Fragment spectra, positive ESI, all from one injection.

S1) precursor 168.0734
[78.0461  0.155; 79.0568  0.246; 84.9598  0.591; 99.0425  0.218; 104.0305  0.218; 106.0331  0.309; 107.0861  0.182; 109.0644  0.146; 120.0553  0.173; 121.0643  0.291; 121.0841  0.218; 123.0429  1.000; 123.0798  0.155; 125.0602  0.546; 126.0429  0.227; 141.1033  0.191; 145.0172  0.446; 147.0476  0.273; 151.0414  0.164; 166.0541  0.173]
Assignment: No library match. No confident formula. Fragments with one fitting formula: 107.0861 C8H11+. Retention time: 39 s.

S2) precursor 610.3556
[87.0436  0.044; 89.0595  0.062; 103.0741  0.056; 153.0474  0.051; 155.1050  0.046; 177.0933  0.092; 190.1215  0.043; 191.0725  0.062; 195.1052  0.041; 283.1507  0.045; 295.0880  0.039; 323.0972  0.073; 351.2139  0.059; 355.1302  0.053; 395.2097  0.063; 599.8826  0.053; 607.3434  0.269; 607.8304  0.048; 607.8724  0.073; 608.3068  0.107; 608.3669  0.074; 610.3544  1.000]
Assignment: Best ion formula, uncertain: C30H53NNaO10+. This ion alone may not settle the call. Retention time: 234 s.

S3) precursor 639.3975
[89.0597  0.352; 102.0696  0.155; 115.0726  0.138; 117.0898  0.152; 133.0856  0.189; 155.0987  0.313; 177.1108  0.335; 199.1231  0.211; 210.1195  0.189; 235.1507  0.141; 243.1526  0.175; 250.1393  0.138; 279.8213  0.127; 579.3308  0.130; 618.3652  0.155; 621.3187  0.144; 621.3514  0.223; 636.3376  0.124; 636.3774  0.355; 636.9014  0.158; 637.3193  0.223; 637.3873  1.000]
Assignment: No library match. No confident formula. Fragments with one fitting formula: 89.0597 C4H9O2+. Often a marker: 89.0597 (polyethylene glycol unit); isomers are possible. Retention time: 243 s.

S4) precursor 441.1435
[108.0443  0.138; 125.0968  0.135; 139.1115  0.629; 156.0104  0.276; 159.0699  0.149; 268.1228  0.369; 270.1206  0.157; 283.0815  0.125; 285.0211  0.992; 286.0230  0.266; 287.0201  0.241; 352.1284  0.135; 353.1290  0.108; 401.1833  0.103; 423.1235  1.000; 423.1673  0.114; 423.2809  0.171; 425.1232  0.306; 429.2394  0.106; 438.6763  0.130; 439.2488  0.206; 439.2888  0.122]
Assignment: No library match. No confident formula. Fragments with one fitting formula: 139.1115 C9H15O+, 108.0443 C6H6NO+. Retention time: 251 s.

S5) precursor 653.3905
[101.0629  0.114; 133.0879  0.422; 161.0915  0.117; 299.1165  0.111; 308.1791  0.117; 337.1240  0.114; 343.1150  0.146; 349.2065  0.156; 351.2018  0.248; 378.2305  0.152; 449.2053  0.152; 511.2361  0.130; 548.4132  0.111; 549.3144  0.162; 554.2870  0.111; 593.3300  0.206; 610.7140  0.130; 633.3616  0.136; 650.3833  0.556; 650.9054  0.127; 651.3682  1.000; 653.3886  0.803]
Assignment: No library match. No confident formula. Fragments with one fitting formula: 161.0915 C6H13N2O3+. Retention time: 260 s.

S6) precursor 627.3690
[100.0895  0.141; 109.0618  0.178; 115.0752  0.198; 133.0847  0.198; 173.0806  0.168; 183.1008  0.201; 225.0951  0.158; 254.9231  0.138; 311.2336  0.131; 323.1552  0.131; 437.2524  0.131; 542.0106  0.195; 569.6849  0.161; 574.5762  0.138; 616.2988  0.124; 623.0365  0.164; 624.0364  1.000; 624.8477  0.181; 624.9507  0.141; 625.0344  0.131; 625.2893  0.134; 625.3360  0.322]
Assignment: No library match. No confident formula. Fragments with one fitting formula: 115.0752 C6H11O2+. Retention time: 262 s.

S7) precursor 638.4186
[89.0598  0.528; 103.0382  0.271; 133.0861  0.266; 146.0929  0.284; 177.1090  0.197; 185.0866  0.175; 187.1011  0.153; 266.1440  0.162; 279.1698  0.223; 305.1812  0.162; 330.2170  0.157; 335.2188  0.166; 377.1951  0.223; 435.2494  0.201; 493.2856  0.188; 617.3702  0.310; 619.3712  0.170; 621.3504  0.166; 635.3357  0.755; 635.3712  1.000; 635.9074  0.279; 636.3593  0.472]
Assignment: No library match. No confident formula. Fragments with one fitting formula: 103.0382 C4H7O3+, 89.0598 C4H9O2+. Often a marker: 89.0598 (polyethylene glycol unit); isomers are possible. Retention time: 269 s.

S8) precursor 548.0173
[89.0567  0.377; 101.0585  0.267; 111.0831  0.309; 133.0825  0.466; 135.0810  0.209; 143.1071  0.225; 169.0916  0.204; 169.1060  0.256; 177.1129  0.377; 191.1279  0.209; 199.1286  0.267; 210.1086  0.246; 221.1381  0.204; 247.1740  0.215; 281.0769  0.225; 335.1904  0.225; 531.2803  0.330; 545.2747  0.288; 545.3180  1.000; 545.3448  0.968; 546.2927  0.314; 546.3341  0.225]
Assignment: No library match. No confident formula. Fragments with one fitting formula: 143.1071 C8H15O2+, 135.0810 C9H11O+. Retention time: 281 s.

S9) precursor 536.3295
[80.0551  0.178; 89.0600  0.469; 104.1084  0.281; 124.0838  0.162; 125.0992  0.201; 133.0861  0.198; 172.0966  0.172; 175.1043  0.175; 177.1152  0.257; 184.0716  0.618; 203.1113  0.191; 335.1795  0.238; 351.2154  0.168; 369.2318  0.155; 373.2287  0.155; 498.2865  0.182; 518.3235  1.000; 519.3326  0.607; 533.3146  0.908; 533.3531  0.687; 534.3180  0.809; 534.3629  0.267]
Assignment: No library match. No confident formula. Fragments with one fitting formula: 172.0966 C8H14NO3+, 89.0600 C4H9O2+. Often a marker: 89.0600 (polyethylene glycol unit); isomers are possible. Retention time: 284 s.

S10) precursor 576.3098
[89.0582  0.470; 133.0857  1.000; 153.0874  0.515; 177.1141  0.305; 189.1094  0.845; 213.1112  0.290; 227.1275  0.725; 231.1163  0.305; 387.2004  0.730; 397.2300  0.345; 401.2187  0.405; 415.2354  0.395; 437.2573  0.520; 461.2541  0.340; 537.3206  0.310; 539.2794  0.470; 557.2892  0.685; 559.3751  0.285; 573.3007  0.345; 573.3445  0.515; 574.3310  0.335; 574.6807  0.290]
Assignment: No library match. No confident formula. Retention time: 285 s.

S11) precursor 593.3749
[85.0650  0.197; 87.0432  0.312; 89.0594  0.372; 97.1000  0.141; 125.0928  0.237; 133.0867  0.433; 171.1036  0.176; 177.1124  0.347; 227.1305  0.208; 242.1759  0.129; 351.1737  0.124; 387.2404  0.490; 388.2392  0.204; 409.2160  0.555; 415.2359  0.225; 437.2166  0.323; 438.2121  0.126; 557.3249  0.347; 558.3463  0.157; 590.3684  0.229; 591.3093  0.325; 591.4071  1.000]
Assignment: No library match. No confident formula. Fragments with one fitting formula: 89.0594 C4H9O2+, 85.0650 C5H9O+. Often a marker: 89.0594 (polyethylene glycol unit); isomers are possible. Retention time: 298 s.

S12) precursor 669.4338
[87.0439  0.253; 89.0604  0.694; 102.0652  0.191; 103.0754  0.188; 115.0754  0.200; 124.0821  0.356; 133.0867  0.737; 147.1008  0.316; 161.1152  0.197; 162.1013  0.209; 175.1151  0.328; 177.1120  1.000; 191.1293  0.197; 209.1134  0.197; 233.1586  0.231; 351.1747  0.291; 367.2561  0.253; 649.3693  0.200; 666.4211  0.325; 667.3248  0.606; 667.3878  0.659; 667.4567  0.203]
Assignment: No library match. No confident formula. Fragments with one fitting formula: 115.0754 C6H11O2+, 103.0754 C5H11O2+, 87.0439 C4H7O2+. Retention time: 311 s.

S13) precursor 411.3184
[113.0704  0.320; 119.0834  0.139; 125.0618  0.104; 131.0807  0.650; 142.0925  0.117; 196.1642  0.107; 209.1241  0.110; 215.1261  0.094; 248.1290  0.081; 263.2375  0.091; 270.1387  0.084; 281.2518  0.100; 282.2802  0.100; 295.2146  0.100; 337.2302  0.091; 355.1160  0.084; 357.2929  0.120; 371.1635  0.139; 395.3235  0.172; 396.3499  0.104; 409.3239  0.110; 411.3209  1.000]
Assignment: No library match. No confident formula. Fragments with one fitting formula: 131.0807 C5H11N2O2+, 113.0704 C5H9N2O+. Retention time: 342 s.
